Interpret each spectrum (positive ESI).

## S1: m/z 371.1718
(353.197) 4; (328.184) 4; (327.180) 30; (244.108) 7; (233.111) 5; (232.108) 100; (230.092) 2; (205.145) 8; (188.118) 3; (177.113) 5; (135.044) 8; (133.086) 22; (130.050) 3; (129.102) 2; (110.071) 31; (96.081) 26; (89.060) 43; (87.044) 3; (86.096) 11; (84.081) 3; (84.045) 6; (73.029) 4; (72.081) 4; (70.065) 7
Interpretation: Low-mass fragments fit 133.086 C6H13O3+, 110.071 C5H8N3+, 96.081 C6H10N+, 89.060 C4H9O2+, 86.096 C5H12N+, 84.045 C4H6NO+, 70.065 C4H8N+. Possible markers: 133.086 (polyethylene glycol unit), 110.071 (histidine immonium), 89.060 (polyethylene glycol unit). No formula scored well. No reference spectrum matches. It comes off at 105 s.

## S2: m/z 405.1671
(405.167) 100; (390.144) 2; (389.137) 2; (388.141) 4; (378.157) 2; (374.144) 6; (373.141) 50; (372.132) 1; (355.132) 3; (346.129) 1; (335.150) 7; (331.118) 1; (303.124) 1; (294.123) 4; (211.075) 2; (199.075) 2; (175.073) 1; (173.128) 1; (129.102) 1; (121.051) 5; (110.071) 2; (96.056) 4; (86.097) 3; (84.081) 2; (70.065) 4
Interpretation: C21H21N6O3+; most likely C21H20N6O3 as [M+H]+. No structure assigned. It comes off at 105 s.
Fragment ions: m/z 405.167 C21H21N6O3+ (precursor) | m/z 388.141 C21H18N5O3+ | m/z 373.141 C20H17N6O2+ | m/z 355.132 C20H15N6O+ | m/z 335.150 C19H19N4O2+ | m/z 294.123 C17H16N3O2+ | m/z 121.051 C5H5N4+ | m/z 110.071 C5H8N3+ | m/z 96.056 C4H6N3+ | m/z 86.097 C5H12N+ | m/z 70.065 C4H8N+

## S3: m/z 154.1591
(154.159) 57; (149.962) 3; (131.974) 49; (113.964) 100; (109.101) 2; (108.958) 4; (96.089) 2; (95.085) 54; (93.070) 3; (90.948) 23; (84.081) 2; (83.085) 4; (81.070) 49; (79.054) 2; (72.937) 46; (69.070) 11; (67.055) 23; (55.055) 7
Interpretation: Ion formula probably C10H20N+. Much of the strong signal is not assigned to this ion. It comes off at 106 s.

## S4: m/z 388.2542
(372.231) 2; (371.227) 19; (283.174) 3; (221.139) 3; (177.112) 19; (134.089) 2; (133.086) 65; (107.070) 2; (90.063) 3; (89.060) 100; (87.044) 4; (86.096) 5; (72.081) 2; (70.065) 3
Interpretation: Likely Octaethylene glycol, OCCOCCOCCOCCOCCOCCOCCOCCO (C16H34O9, [M+NH4]+). It comes off at 106 s.
Chance of each structure for C16H34O9 [M+NH4]+: 90% Octaethylene glycol, OCCOCCOCCOCCOCCOCCOCCOCCO | 10% other
Fragment ions: m/z 371.227 C16H35O9+ | m/z 177.112 C8H17O4+ | m/z 133.086 C6H13O3+ | m/z 89.060 C4H9O2+

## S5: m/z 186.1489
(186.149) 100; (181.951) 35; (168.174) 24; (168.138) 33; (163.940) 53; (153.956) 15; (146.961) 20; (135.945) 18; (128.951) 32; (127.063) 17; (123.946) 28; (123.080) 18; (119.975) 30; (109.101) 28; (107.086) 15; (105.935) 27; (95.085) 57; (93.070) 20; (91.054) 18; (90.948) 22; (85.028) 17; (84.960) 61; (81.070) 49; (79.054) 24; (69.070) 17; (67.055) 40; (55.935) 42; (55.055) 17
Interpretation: Ion formula probably C10H20NO2+. It comes off at 107 s.

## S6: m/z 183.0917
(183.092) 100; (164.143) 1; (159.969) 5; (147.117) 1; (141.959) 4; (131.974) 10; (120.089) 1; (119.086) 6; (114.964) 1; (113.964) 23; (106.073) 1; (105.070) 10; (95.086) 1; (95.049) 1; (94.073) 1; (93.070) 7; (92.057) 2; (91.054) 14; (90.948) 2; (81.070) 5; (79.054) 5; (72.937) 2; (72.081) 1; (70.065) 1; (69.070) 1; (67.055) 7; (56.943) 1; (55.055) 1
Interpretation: Ion formula probably C12H11N2+. The call may need more than this one scan. It comes off at 107 s.

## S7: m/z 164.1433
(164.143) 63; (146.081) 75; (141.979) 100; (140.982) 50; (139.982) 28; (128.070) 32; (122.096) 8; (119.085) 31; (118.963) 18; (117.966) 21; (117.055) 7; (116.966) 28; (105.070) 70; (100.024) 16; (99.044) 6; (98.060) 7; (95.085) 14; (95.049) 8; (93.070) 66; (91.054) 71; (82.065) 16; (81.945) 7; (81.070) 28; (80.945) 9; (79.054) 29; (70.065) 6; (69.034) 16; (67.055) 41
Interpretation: Ion formula C11H18N+; adduct and structure open. It comes off at 107 s.

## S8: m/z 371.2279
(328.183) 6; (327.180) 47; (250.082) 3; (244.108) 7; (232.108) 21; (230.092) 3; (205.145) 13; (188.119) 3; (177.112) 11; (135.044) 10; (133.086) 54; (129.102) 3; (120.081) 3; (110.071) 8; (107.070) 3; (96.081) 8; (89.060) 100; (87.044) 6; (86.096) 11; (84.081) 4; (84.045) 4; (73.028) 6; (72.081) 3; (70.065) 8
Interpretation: Low-mass fragments fit 133.086 C6H13O3+, 110.071 C5H8N3+, 96.081 C6H10N+, 89.060 C4H9O2+, 87.044 C4H7O2+, 86.096 C5H12N+, 73.028 C3H5O2+, 70.065 C4H8N+. Possible markers: 133.086 (polyethylene glycol unit), 89.060 (polyethylene glycol unit). Ranked ion formulas (unconfirmed): C17H31N4O5+ (87% of fragment height). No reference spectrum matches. It comes off at 108 s.

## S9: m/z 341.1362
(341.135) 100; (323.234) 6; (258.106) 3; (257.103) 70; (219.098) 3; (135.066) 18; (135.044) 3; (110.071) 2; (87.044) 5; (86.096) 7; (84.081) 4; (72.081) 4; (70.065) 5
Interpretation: C16H17N6O3+; most likely C16H16N6O3 as [M+H]+. No structure assigned. It comes off at 108 s.
Chance of each structure for C16H16N6O3 [M+H]+: 25% clathridimine, CN1C(=N)NC(=Nc2nc(Cc3ccc4c(c3)OCO4)cn2C)C1=O | 5% Cc1noc(CNc2ncc(Cc3ccc4c(c3)OCO4)c(N)n2)n1 (in silico) | 70% other
Fragment ions: m/z 341.135 C16H17N6O3+ (precursor) | m/z 257.103 C13H13N4O2+ | m/z 219.098 C9H11N6O+ | m/z 135.066 C6H7N4+ | m/z 135.044 C8H7O2+ | m/z 87.044 C4H7O2+ | m/z 84.081 C5H10N+ | m/z 72.081 C4H10N+ | m/z 70.065 C4H8N+

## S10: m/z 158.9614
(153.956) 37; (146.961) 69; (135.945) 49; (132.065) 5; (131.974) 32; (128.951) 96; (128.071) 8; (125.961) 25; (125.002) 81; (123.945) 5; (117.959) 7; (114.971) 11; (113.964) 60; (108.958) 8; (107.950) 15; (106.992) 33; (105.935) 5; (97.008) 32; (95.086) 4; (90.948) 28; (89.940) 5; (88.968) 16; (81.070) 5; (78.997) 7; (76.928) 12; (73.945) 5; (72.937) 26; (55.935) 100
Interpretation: Reads as inorganic or metal-containing ion. It comes off at 109 s.

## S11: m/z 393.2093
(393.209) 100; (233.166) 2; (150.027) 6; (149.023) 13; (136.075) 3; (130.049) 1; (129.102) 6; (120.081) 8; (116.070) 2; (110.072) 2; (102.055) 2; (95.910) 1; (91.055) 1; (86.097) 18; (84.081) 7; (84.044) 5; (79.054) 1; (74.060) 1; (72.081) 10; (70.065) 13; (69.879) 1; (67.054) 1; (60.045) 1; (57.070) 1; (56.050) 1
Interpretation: Low-mass fragments fit 130.049 C5H8NO3+, 120.081 C8H10N+, 116.070 C5H10NO2+, 102.055 C4H8NO2+, 91.055 C7H7+, 86.097 C5H12N+, 84.081 C5H10N+, 84.044 C4H6NO+, 79.054 C6H7+, 74.060 C3H8NO+, 72.081 C4H10N+, 70.065 C4H8N+, 67.054 C5H7+, 60.045 C2H6NO+, 57.070 C4H9+, 56.050 C3H6N+. Possible markers: 120.081 (phenylalanine immonium), 86.097 (leucine or isoleucine immonium), 84.081 (lysine or pipecolate immonium). No formula scored well. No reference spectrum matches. It comes off at 109 s.

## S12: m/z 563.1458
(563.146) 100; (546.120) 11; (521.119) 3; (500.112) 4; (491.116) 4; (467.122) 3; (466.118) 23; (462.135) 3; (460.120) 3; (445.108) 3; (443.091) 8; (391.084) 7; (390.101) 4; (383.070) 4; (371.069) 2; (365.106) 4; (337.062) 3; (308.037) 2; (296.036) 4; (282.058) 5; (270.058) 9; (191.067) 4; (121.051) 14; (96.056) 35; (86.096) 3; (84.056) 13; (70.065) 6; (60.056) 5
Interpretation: Mass differences fit NH3 to 546.120. Ranked ion formulas (unconfirmed): C20H27N4O15+ (93% of fragment height). Assuming C20H27N4O15+: assigned ions: 546.120 C20H24N3O15+, 500.112 C19H22N3O13+, 491.116 C18H23N2O14+, 466.118 C17H24NO14+, 462.135 C17H24N3O12+, 460.120 C17H22N3O12+, 445.108 C17H21N2O12+, 391.084 C10H19N2O14+, 383.070 C15H15N2O10+, 371.069 C9H15N4O12+, 308.037 C8H10N3O10+, 121.051 C5H5N4+, 96.056 C4H6N3+, 86.096 C5H12N+, 84.056 C3H6N3+, 70.065 C4H8N+. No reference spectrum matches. It comes off at 109 s.

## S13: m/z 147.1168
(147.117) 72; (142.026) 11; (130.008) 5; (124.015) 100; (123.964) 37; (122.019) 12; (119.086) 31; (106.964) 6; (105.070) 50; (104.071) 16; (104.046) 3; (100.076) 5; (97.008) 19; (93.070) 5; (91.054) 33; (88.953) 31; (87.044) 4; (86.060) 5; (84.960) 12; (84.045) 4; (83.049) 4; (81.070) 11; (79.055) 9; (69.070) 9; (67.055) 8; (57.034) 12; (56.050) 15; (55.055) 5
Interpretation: Ion formula probably C11H15+. This ion alone may not settle the call. Much of the strong signal is not assigned to this ion. It comes off at 110 s.

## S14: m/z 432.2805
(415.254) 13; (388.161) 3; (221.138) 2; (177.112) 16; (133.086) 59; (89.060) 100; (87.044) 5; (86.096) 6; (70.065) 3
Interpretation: Likely Nonaethylene glycol, OCCOCCOCCOCCOCCOCCOCCOCCOCCO (C18H38O10, [M+NH4]+). Likely class: Organooxygen compounds. It comes off at 112 s.
Chance of each structure for C18H38O10 [M+NH4]+: 88% Nonaethylene glycol, OCCOCCOCCOCCOCCOCCOCCOCCOCCO | 12% other
Fragment ions: m/z 415.254 C18H39O10+ | m/z 177.112 C8H17O4+ | m/z 133.086 C6H13O3+ | m/z 89.060 C4H9O2+ | m/z 87.044 C4H7O2+

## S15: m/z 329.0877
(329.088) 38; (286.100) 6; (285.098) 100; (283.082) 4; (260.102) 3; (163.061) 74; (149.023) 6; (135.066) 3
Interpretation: Ion formula probably C15H13N4O5+. It comes off at 113 s.
Fragment ions: m/z 329.088 C15H13N4O5+ (precursor) | m/z 285.098 C14H13N4O3+ | m/z 283.082 C14H11N4O3+ | m/z 163.061 C7H7N4O+ | m/z 149.023 C8H5O3+

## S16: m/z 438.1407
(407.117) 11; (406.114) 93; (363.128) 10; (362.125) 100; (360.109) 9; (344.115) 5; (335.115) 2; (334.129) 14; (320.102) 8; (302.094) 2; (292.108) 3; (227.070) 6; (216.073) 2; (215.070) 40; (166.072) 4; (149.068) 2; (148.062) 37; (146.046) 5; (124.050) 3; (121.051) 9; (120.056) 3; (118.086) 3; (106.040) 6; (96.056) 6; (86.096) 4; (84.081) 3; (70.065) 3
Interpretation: C21H20N5O6+; most likely C21H19N5O6 as [M+H]+. No structure assigned. It comes off at 113 s.
Fragment ions: m/z 406.114 C20H16N5O5+ | m/z 362.125 C19H16N5O3+ | m/z 360.109 C19H14N5O3+ | m/z 344.115 C19H14N5O2+ | m/z 320.102 C18H14N3O3+ | m/z 227.070 C14H11O3+ | m/z 215.070 C13H11O3+ | m/z 166.072 C6H8N5O+ | m/z 148.062 C6H6N5+ | m/z 146.046 C6H4N5+ | m/z 121.051 C5H5N4+ | m/z 106.040 C5H4N3+ | m/z 96.056 C4H6N3+ | m/z 86.096 C5H12N+

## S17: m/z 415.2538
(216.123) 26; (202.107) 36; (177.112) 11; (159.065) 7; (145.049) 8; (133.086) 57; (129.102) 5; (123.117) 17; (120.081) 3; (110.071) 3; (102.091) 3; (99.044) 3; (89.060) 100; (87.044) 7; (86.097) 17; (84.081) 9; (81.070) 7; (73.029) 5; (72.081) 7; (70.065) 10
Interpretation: Low-mass fragments fit 133.086 C6H13O3+, 123.117 C9H15+, 89.060 C4H9O2+, 87.044 C4H7O2+, 86.097 C5H12N+, 84.081 C5H10N+, 81.070 C6H9+, 73.029 C3H5O2+, 72.081 C4H10N+, 70.065 C4H8N+. Possible markers: 133.086 (polyethylene glycol unit), 89.060 (polyethylene glycol unit), 86.097 (leucine or isoleucine immonium). Ranked ion formulas (unconfirmed): C19H35N4O6+ (100% of fragment height). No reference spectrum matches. It comes off at 114 s.

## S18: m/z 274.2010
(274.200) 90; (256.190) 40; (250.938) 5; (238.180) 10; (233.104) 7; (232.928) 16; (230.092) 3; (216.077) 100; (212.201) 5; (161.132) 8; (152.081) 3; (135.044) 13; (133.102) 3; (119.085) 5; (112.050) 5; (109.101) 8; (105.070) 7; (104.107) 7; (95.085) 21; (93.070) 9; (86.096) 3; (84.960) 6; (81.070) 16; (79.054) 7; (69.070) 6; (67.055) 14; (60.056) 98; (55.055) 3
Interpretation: Ion formula probably C14H28NO4+. This scan alone may not settle the call. It comes off at 114 s.
Fragment ions: m/z 274.200 C14H28NO4+ (precursor) | m/z 256.190 C14H26NO3+ | m/z 238.180 C14H24NO2+ | m/z 212.201 C13H26NO+ | m/z 161.132 C12H17+ | m/z 135.044 C8H7O2+ | m/z 119.085 C9H11+ | m/z 109.101 C8H13+ | m/z 105.070 C8H9+ | m/z 95.085 C7H11+ | m/z 93.070 C7H9+ | m/z 81.070 C6H9+ | m/z 79.054 C6H7+ | m/z 69.070 C5H9+ | m/z 67.055 C5H7+

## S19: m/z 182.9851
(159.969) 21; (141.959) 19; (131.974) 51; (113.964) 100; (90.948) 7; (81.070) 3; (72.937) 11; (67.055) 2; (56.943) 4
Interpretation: Reads as inorganic or metal-containing ion. It comes off at 115 s.

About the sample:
Source given for the study: environmental samples
Mass spectrometer: Q Exactive
Preparation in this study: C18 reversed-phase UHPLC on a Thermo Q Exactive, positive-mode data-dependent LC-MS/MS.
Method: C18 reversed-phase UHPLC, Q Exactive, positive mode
Project: EMP 500 Metabolomics
